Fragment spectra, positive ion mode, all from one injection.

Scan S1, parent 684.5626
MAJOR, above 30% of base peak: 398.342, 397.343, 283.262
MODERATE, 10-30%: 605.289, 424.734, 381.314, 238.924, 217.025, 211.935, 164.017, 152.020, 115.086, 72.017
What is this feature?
Composition C36H78NO10+; not identified further. A better scan would help confirm this. It comes off at 11.0 min.

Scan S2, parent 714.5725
MAJOR, above 30% of base peak: 283.262 [C18H35O2+]
MODERATE, 10-30%: 117.054 [C5H9O3+], 71.085 [C5H11+]
Identity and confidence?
Ion formula probably C37H80NO11+. Likely class: Organooxygen compounds. A better scan would help confirm this. It comes off at 11.0 min.

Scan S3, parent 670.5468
MAJOR, above 30% of base peak: 117.090 [C6H13O2+], 71.085 [C5H11+], 59.049 [C3H7O+], 57.070 [C4H9+]
MODERATE, 10-30%: 447.749, 447.182, 411.809, 372.790, 312.301, 299.039, 294.734, 292.984, 287.000, 204.169, 149.868, 142.949, 125.878, 106.060, 91.914, 75.016, 72.101, 65.947
Annotation?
Likely formula C35H72O10 ([M+NH4]+, ion C35H76NO10+). Likely class: Organooxygen compounds. A better scan would help confirm this. It comes off at 11.1 min.
Possible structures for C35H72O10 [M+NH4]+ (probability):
- CCCCCCCCCCCCOCC(C)OCC(C)OCC(C)OCC(C)OCC(C)OCCOCCOCCOCCO (0.44)
- not listed (0.56)

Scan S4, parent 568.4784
MAJOR, above 30% of base peak: 133.085, 89.059
MODERATE, 10-30%: 177.112, 85.101 [C6H13+], 71.085 [C5H11+]
MINOR, below 10%: 466.558, 345.666, 331.041, 318.268, 205.818, 100.013, 97.101 [C7H13+], 90.014, 82.927, 74.968, 57.070 [C4H9+]
Identity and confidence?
[M+NH4]+ of C30H62O8; a weak lead is CCCCCCCCCCCCCCCCOCCOCCOCCOCCOCCOCCOCCO or something close to it. Likely class: Organooxygen compounds. It comes off at 11.1 min.
Possible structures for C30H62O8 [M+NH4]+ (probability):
- CCCCCCCCCCCCCCCCOCCOCCOCCOCCOCCOCCOCCO (0.63)
- not listed (0.37)

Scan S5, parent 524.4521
MAJOR, above 30% of base peak: 133.086, 89.059
MODERATE, 10-30%: 492.301, 283.174 [C12H27O7+], 177.111, 107.070 [C4H11O3+], 85.101 [C6H13+], 71.085 [C5H11+]
MINOR, below 10%: 485.368, 470.016, 306.335, 293.047, 270.898, 222.042, 210.004, 182.836, 169.969, 131.996, 125.880, 119.881, 111.117 [C8H15+], 73.065 [C4H9O+]
What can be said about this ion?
Likely formula C28H58O7 ([M+NH4]+, ion C28H62NO7+). Likely class: Organooxygen compounds. It comes off at 11.2 min.
Possible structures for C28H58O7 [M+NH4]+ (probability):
- CCCCCCCCCCCCCCCCOCCOCCOCCOCCOCCOCCO (0.38)
- CCCCCCCCOCCOCCOCCOCCOCCOCCOCCCCCCCC (0.05)
- not listed (0.57)

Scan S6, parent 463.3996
MAJOR, above 30% of base peak: 133.085, 89.059
MODERATE, 10-30%: 215.091, 85.101 [C6H13+], 71.085 [C5H11+], 57.070 [C4H9+]
MINOR, below 10%: 422.474, 301.904, 215.904, 203.940, 132.999, 87.886, 70.934, 58.071
What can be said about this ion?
[M+H]+ of C26H54O6; a weak lead is 2-[2-[2-[2-(2-hexadecoxyethoxy)ethoxy]ethoxy]ethoxy]ethanol, CCCCCCCCCCCCCCCCOCCOCCOCCOCCOCCO or something close to it. Likely class: Organooxygen compounds. It comes off at 11.2 min.
Possible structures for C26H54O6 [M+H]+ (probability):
- 2-[2-[2-[2-(2-hexadecoxyethoxy)ethoxy]ethoxy]ethoxy]ethanol, CCCCCCCCCCCCCCCCOCCOCCOCCOCCOCCO (0.38)
- not listed (0.62)

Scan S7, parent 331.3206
MAJOR, above 30% of base peak: 107.070 [C4H11O3+], 89.059, 71.085 [C5H11+]
MODERATE, 10-30%: 313.253, 85.101 [C6H13+], 57.070 [C4H9+]
MINOR, below 10%: 313.288, 313.216, 299.237, 299.202, 189.164, 175.148, 163.148 [C12H19+], 149.132 [C11H17+], 137.131 [C10H17+], 135.117 [C10H15+], 133.101, 123.116 [C9H15+], 121.101 [C9H13+], 109.100 [C8H13+], 97.101 [C7H13+], 95.085 [C7H11+]
What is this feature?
Likely formula C20H42O3 ([M+H]+, ion C20H43O3+). It comes off at 11.2 min.
Possible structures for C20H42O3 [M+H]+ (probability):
- 1-O-hexadecyl-2-O-methyl-glycerol, CCCCCCCCCCCCCCCCOCC(CO)OC (0.06)
- 2-(2-hexadecoxyethoxy)ethanol, CCCCCCCCCCCCCCCCOCCOCCO (0.05)
- 1-hexadecoxy-3-methoxypropan-2-ol, CCCCCCCCCCCCCCCCOCC(O)COC (0.04)
- not listed (0.85)

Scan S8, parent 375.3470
MAJOR, above 30% of base peak: 357.314, 357.276, 343.262, 263.142, 221.095, 171.080, 149.132 [C11H17+], 135.116 [C10H15+], 123.116 [C9H15+], 121.101 [C9H13+], 109.100 [C8H13+], 105.069 [C8H9+], 95.085 [C7H11+], 91.053 [C7H7+], 89.059, 83.085 [C6H11+], 81.069 [C6H9+], 71.085 [C5H11+]
MODERATE, 10-30%: 283.205, 163.147 [C12H19+], 107.085 [C8H11+], 57.069 [C4H9+]
Annotation?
Likely formula C22H46O4 ([M+H]+, ion C22H47O4+). A better scan would help confirm this. It comes off at 11.2 min.
Possible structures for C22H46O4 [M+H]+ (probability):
- 2-[2-(2-hexadecoxyethoxy)ethoxy]ethanol, CCCCCCCCCCCCCCCCOCCOCCOCCO (0.37)
- not listed (0.63)

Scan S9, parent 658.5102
MAJOR, above 30% of base peak: 346.211, 133.085, 89.059 [C4H9O2+]
MODERATE, 10-30%: 619.291, 575.386, 314.185 [C20H26O3+•], 263.235 [C18H31O+], 177.111 [C8H17O4+], 134.070, 117.090 [C6H13O2+], 85.100 [C6H13+], 71.085 [C5H11+], 57.070 [C4H9+]
MINOR, below 10%: 578.099, 568.422, 541.985, 539.495, 509.750, 478.266, 310.285, 253.192, 135.115 [C10H15+]
Annotation?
Likely formula C33H68O11 ([M+NH4]+, ion C33H72NO11+). Likely class: Organooxygen compounds. It comes off at 11.6 min.
Possible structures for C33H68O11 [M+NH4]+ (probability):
- C13-Alcohol-10-ethoxylate, CCCCCCCCCCCCCOCCOCCOCCOCCOCCOCCOCCOCCOCCOCCO (0.38)
- CCCCCCCOCCOCCOCCOCCOCCOCCOCCOCCOCCOCCOCCCCCC (0.03)
- not listed (0.59)

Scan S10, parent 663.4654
MAJOR, above 30% of base peak: 663.463 [precursor]
MINOR, below 10%: 531.357, 311.293 [C20H39O2+], 309.277 [C20H37O2+]
What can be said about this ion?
Likely formula C33H68O11 ([M+Na]+, ion C33H68NaO11+). Likely class: Organooxygen compounds. Another ion of the same compound would help confirm this. It comes off at 11.6 min.

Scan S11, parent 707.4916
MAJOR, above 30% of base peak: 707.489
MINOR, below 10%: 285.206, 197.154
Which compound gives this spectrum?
Ion formula probably C35H72NaO12+. Another ion of the same compound would help confirm this. It comes off at 11.6 min.

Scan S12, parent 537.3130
MAJOR, above 30% of base peak: 537.308 [precursor], 468.236, 467.233 [C28H36O4P+ (C5H10 lost)], 398.158, 397.155 [C23H26O4P+], 327.077 [C18H16O4P+]
MODERATE, 10-30%: 328.080
MINOR, below 10%: 469.241, 71.085 [C5H11+]
Identity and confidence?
Ion formula probably C33H46O4P+. It comes off at 11.7 min.

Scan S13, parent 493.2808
MAJOR, above 30% of base peak: 413.322 [C22H46NaO5+ (SO3 lost)]
MODERATE, 10-30%: 109.100 [C8H13+], 95.085 [C7H11+]
MINOR, below 10%: 475.309, 429.231, 211.148 [C11H24NaS+], 163.147 [C12H19+], 161.131 [C12H17+], 149.132 [C11H17+], 147.116 [C11H15+], 139.111, 135.116 [C10H15+], 133.101, 133.085, 123.116 [C9H15+], 123.079 [C8H11O+], 121.101 [C9H13+], 107.085 [C8H11+], 89.059 [C4H9O2+], 83.085 [C6H11+], 69.069 [C5H9+], 50.018
What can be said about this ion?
Likely formula C22H46O8S ([M+Na]+, ion C22H46NaO8S+). A better scan would help confirm this. It comes off at 11.8 min.

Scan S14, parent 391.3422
MAJOR, above 30% of base peak: 133.085, 89.059
MODERATE, 10-30%: 195.122 [C8H19O5+], 151.096 [C6H15O4+], 107.070 [C4H11O3+], 85.101 [C6H13+], 71.085 [C5H11+]
MINOR, below 10%: 177.112, 130.086, 97.101, 83.085, 57.069 [C4H9+]
What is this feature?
[M+H]+ of C22H46O5; a weak lead is 2-[2-[2-(2-tetradecoxyethoxy)ethoxy]ethoxy]ethanol, CCCCCCCCCCCCCCOCCOCCOCCOCCO or something close to it. Likely class: Organooxygen compounds. It comes off at 11.8 min.
Possible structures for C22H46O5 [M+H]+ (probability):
- 2-[2-[2-(2-tetradecoxyethoxy)ethoxy]ethoxy]ethanol, CCCCCCCCCCCCCCOCCOCCOCCOCCO (0.65)
- not listed (0.35)

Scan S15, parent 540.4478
MAJOR, above 30% of base peak: 133.085, 89.059
MODERATE, 10-30%: 177.112, 85.101 [C6H13+], 71.085 [C5H11+]
MINOR, below 10%: 327.201 [C14H31O8+], 284.292, 239.149, 151.096, 130.086, 117.091 [C6H13O2+], 111.116 [C8H15+], 107.070 [C4H11O3+], 97.101 [C7H13+], 87.044, 83.085, 73.064 [C4H9O+], 57.069 [C4H9+]
Annotation?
[M+NH4]+ of C28H58O8; a weak lead is CCCCCCCCCCCCCCOCCOCCOCCOCCOCCOCCOCCO or something close to it. Likely class: Organooxygen compounds. It comes off at 11.9 min.
Possible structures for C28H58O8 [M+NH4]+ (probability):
- CCCCCCCCCCCCCCOCCOCCOCCOCCOCCOCCOCCO (0.33)
- not listed (0.67)

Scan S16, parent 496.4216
MAJOR, above 30% of base peak: 133.085, 89.059
MODERATE, 10-30%: 283.175, 177.111, 85.101 [C6H13+], 71.085 [C5H11+]
MINOR, below 10%: 483.085, 457.323, 424.891, 362.990, 285.276, 239.146, 195.121, 151.096, 139.074, 111.116, 107.070 [C4H11O3+], 97.101 [C7H13+], 95.085 [C7H11+], 87.043, 73.064 [C4H9O+], 57.070 [C4H9+]
Annotation?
[M+NH4]+ of C26H54O7; a weak lead is 3,6,9,12,15,18-Hexaoxadotriacontan-1-ol, CCCCCCCCCCCCCCOCCOCCOCCOCCOCCOCCO or something close to it. Likely class: Organooxygen compounds. It comes off at 11.9 min.
Possible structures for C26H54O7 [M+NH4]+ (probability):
- 3,6,9,12,15,18-Hexaoxadotriacontan-1-ol, CCCCCCCCCCCCCCOCCOCCOCCOCCOCCOCCO (0.36)
- not listed (0.64)

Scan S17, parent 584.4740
MAJOR, above 30% of base peak: 133.085, 89.059 [C4H9O2+]
MODERATE, 10-30%: 177.112 [C8H17O4+], 85.101 [C6H13+], 71.085 [C5H11+]
MINOR, below 10%: 298.310, 285.277 [C18H37O2+], 280.299 [C19H38N+], 221.137 [C10H21O5+], 197.226, 131.070 [C6H11O3+], 130.085, 117.090 [C6H13O2+], 111.116 [C8H15+], 107.070 [C4H11O3+], 99.116, 97.100 [C7H13+], 87.044 [C4H7O2+], 83.085 [C6H11+], 73.064 [C4H9O+], 57.069 [C4H9+]
Identity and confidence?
[M+NH4]+ of C30H62O9; a weak lead is CCCCCCCCCCCCCCOCCOCCOCCOCCOCCOCCOCCOCCO or something close to it. It comes off at 11.9 min.
Possible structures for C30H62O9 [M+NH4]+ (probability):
- CCCCCCCCCCCCCCOCCOCCOCCOCCOCCOCCOCCOCCO (0.35)
- not listed (0.65)

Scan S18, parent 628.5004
MAJOR, above 30% of base peak: 133.085, 89.059 [C4H9O2+]
MODERATE, 10-30%: 177.111 [C8H17O4+], 117.090 [C6H13O2+], 85.101 [C6H13+], 71.085 [C5H11+]
MINOR, below 10%: 130.086, 111.116 [C8H15+], 107.070 [C4H11O3+], 97.101 [C7H13+], 87.043 [C4H7O2+], 73.064, 57.070 [C4H9+]
Best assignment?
Likely formula C32H66O10 ([M+NH4]+, ion C32H70NO10+). Likely class: Organooxygen compounds. It comes off at 12.0 min.
Possible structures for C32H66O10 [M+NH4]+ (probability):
- CCCCCCCCCCCCCCOCCOCCOCCOCCOCCOCCOCCOCCOCCO (0.30)
- not listed (0.70)

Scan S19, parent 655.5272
MAJOR, above 30% of base peak: 413.300 [C22H41N2O5+], 395.289 [C22H39N2O4+], 159.076 [C6H11N2O3+], 145.060 [C5H9N2O3+]
MODERATE, 10-30%: 326.268 [C19H36NO3+], 312.253 [C18H34NO3+], 284.267, 283.262 [C18H35O2+], 280.262 [C18H34NO+], 120.065 [C4H10NO3+]
MINOR, below 10%: 409.304 [C23H41N2O4+], 377.280, 312.296, 311.294 [C20H39O2+], 308.257 [C19H34NO2+], 298.281, 297.278 [C19H37O2+], 269.247 [C17H33O2+], 251.236 [C17H31O+], 233.226 [C17H29+], 106.049 [C3H8NO3+], 83.085 [C6H11+]
Best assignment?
[M+H]+ of C37H70N2O7; a weak lead is CC(C)CCCCCCCCCCCC(=O)OC(CCCCCCCCCCCC(C)C)CC(=O)NCC(=O)NC(CO)C(=O)O or something close to it. It comes off at 12.8 min.
Possible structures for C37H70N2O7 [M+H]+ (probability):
- CC(C)CCCCCCCCCCCC(=O)OC(CCCCCCCCCCCC(C)C)CC(=O)NCC(=O)NC(CO)C(=O)O (0.29)
- NAGlySer 15:0/17:0, CCCCCCCCCCCCCCC(=O)OC(CCCCCCCC)CCCCCCCC(=O)NCC(=O)NC(CO)C(=O)O (0.06)
- not listed (0.65)

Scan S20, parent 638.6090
MAJOR, above 30% of base peak: 311.293 [C20H39O2+], 283.262 [C18H35O2+]
MODERATE, 10-30%: 312.297, 284.266
MINOR, below 10%: 638.618, 397.341, 159.076, 115.086
Identity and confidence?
Ion formula probably C40H80NO4+. It comes off at 12.9 min.

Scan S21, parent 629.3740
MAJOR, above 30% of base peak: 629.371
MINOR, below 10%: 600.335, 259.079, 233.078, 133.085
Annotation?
Composition C38H55NaO4P+; not identified further. Another ion of the same compound would help confirm this. It comes off at 13.1 min.

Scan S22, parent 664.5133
MAJOR, above 30% of base peak: 664.514 [precursor], 311.293 [C20H39O2+], 309.278 [C20H37O2+]
MODERATE, 10-30%: 378.260 [C20H37NNaO4+]
MINOR, below 10%: 422.287, 392.275 [C21H39NNaO4+], 312.297, 310.282
Identity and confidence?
Likely formula C37H71NO7 ([M+Na]+, ion C37H71NNaO7+). Likely class: Carboxylic acids and derivatives. It comes off at 13.1 min.

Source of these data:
Source given for the study: environmental samples
Instrument: LTQ Orbitrap Elite
Sample: method: LC-MS/MS positive mode, LTQ Orbitrap Elite; site: Tijuana River; extract: PPL solid-phase extraction; setting: river water (Tijuana River); material: seawater or river water; latitude and longitude as deposited: 32.55 N, 117.08 W
Project: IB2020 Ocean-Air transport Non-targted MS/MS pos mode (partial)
